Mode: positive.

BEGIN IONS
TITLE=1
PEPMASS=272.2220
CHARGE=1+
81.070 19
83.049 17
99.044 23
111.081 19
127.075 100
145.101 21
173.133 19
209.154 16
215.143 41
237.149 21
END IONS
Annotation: Fragment formulas: 145.101 C11H13+, 127.075 C7H11O2+, 111.081 C7H11O+, 99.044 C5H7O2+. Likely formula C15H26O3 ([M+NH4]+, ion C15H30NO3+). RT 189 s.

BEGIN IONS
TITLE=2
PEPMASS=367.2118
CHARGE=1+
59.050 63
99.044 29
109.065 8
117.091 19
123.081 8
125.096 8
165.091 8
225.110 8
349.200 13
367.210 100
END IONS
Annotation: Best ion formula, uncertain: C20H31O6+. This scan alone may not settle the call. RT 190 s.

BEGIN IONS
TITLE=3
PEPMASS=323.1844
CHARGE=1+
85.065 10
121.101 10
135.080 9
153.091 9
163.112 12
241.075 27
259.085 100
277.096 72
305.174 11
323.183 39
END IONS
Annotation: Best ion formula, uncertain: C16H28NaO5+. This scan alone may not settle the call. Some main peaks are unassigned, so the spectrum may be mixed. RT 191 s.

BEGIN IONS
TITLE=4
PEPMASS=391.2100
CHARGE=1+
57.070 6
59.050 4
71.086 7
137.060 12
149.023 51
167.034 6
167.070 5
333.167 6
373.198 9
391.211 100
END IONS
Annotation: Best ion formula, uncertain: C20H32NaO6+. RT 191 s.

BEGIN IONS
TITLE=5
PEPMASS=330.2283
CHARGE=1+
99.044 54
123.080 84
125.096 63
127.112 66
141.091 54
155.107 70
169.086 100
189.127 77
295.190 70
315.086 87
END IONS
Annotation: Likely formula C17H28O5 ([M+NH4]+, ion C17H32NO5+). This scan alone may not settle the call. RT 194 s.

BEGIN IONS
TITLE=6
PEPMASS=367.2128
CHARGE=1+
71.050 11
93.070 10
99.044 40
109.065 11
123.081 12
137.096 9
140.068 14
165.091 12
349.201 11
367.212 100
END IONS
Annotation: Likely formula C20H30O6 ([M+H]+, ion C20H31O6+). RT 201 s.

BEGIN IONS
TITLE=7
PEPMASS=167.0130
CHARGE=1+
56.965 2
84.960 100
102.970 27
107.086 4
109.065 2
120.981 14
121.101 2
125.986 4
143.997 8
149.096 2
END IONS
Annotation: Likely inorganic or metal-containing ion. RT 202 s.

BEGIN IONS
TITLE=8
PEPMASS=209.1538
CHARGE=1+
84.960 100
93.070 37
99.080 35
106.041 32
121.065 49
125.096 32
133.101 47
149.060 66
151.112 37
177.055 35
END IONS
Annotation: Likely formula C13H20O2 ([M+H]+, ion C13H21O2+). RT 208 s.

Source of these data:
Organism or sample type: Homo sapiens
MS platform: Q Exactive
Study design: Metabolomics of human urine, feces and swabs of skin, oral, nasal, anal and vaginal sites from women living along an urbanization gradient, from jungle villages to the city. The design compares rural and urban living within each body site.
Clinical group: healthy
Material: oral cavity
Extract: ethanol-water (9:1)
Method: C18 positive ESI, Q Exactive
Project: Amerindians UrbanizationGradient
